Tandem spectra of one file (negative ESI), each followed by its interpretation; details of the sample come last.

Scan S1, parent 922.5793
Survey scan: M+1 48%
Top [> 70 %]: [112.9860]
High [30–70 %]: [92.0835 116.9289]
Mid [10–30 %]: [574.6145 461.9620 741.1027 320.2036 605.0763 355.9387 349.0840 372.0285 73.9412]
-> Tentative composition C48H86NNaO12P-. This ion alone may not settle the call. tR 834 s. CE 40.

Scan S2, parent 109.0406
Top [> 70 %]: [67.0295 [C3H3N2- loss of C2H2O]]
High [30–70 %]: [109.0407 [precursor]]
Mid [10–30 %]: [92.0828]
Low [≤ 10 %]: [75.5065]
-> Ion C5H5N2O-, likely [M-H]- of C5H6N2O; structure open. Estimated probability 0.98. tR 831 s. CE 40.

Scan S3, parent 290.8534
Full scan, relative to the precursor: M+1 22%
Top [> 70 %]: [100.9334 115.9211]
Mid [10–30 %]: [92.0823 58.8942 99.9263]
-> Likely inorganic or metal-containing ion. A better scan would help confirm this. Estimated probability 0.78. tR 828 s. CE 40.

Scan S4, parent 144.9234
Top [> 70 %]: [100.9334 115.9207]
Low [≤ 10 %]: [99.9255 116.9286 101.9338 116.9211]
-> Likely inorganic or metal-containing ion. Estimated probability 0.80. tR 828 s. CE 40.

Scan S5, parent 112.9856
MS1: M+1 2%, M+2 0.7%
Top [> 70 %]: [68.9952 [CF3- loss of CO2]]
Low [≤ 10 %]: [112.9856 [precursor] 92.0867 84.9904 92.0807]
-> [M-H]- of C2HF3O2; a weak lead is Trifluoroacetic acid, O=C(O)C(F)(F)F or something close to it. Class: Carboxylic acids and derivatives. Estimated probability 0.51. tR 836 s. CE 40.
Candidates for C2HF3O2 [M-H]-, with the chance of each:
- Trifluoroacetic acid, O=C(O)C(F)(F)F, p=0.48
- not listed, p=0.52

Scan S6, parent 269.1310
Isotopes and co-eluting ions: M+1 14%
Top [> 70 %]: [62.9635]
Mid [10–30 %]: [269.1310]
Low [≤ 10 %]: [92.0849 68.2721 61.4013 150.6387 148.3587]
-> Composition C14H22O3P-; not identified further. Class: Benzene and substituted derivatives. Estimated probability 0.97. tR 845 s. CE 40.
Candidates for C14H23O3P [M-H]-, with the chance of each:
- (2,4-ditert-butylphenyl) dihydrogen phosphite, CC(C)(C)c1ccc(OP(O)O)c(C(C)(C)C)c1, p=0.09
- (3,5-ditert-butylphenyl) dihydrogen phosphite, CC(C)(C)c1cc(OP(O)O)cc(C(C)(C)C)c1, p=0.07
- (2,6-ditert-butylphenyl) dihydrogen phosphite, CC(C)(C)c1cccc(C(C)(C)C)c1OP(O)O, p=0.04
- not listed, p=0.80

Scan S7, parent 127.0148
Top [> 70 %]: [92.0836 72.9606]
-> Composition C4H3N2O3-; not identified further. A better scan would help confirm this. Much of the strong signal is not assigned to this ion. tR 829 s. CE 40.

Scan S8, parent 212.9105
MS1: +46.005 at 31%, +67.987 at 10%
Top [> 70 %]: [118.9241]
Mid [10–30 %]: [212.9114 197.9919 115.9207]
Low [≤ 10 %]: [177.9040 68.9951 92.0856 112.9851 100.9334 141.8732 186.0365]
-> Likely inorganic or metal-containing ion. Estimated probability 0.80. tR 844 s. CE 40.

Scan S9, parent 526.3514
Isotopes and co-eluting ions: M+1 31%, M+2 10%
Top [> 70 %]: [78.9586 [O3P-]]
High [30–70 %]: [466.3300 [C23H49NO6P- loss of C2H4O2]]
Mid [10–30 %]: [168.0435 [C4H11NO4P-] 377.2476]
Low [≤ 10 %]: [92.0826 96.9685 377.2902 130.1502 159.1607]
-> A weak lead: LPC O-16:0, C24H52NO6P, [M+HCOO]-. Estimated probability 0.56. tR 827 s. CE 40.

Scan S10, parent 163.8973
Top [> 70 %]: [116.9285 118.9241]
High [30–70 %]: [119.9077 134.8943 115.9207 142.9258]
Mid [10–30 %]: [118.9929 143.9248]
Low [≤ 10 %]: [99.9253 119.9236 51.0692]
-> Likely inorganic or metal-containing ion. Estimated probability 0.80. tR 843 s. CE 40.

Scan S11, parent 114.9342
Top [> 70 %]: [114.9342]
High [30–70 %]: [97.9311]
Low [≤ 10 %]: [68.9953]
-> Likely inorganic or metal-containing ion. A better scan would help confirm this. Estimated probability 0.78. tR 837 s. CE 40.

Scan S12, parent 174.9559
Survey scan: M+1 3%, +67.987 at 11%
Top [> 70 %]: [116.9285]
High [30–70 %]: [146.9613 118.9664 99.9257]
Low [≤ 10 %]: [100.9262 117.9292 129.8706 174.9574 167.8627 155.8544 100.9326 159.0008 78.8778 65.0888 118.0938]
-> Likely inorganic or metal-containing ion. Estimated probability 0.80. tR 842 s. CE 40.

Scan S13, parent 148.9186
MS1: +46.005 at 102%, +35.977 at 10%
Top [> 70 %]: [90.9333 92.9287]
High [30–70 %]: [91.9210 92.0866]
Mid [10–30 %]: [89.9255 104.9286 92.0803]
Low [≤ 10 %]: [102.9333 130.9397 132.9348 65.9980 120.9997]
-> Likely inorganic or metal-containing ion. Estimated probability 0.80. tR 832 s. CE 40.

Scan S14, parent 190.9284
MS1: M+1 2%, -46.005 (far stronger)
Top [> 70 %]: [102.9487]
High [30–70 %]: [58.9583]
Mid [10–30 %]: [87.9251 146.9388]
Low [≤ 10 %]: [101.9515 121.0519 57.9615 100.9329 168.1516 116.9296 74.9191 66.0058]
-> Likely inorganic or metal-containing ion. Estimated probability 0.80. tR 847 s. CE 40.

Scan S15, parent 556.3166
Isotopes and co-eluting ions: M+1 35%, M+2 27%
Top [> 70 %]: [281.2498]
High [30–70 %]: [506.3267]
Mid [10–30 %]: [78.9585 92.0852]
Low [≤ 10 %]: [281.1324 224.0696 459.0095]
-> Composition C26H52ClNO7P-; not identified further. tR 830 s. CE 40.

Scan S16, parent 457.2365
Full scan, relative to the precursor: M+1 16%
Top [> 70 %]: [152.9958 [C3H6O5P-] 78.9585 [O3P-]]
High [30–70 %]: [92.0841]
Low [≤ 10 %]: [457.2370 [precursor] 96.9690 [H2O4P-] 309.8331 306.7547]
-> A weak lead: LPA 20:4, C23H39O7P, [M-H]-. Estimated probability 0.59. tR 830 s. CE 40.

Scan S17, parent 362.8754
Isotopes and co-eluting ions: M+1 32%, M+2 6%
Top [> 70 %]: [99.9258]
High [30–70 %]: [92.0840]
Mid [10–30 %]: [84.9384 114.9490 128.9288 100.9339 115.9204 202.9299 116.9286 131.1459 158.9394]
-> Likely inorganic or metal-containing ion. Estimated probability 0.80. tR 840 s. CE 40.

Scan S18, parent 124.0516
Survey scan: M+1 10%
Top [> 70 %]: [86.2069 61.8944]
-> Tentative composition C5H6N3O-. This ion alone may not settle the call. tR 834 s. CE 40.

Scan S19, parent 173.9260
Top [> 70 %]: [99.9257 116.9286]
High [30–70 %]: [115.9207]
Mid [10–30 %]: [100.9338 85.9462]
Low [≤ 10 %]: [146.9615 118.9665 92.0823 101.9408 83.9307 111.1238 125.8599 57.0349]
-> Likely inorganic or metal-containing ion. Estimated probability 0.80. tR 844 s. CE 40.

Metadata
Sample origin: Canis lupus familiaris
MS platform: Thermo Q Exactive Orbitrap
Material: serum
Sample: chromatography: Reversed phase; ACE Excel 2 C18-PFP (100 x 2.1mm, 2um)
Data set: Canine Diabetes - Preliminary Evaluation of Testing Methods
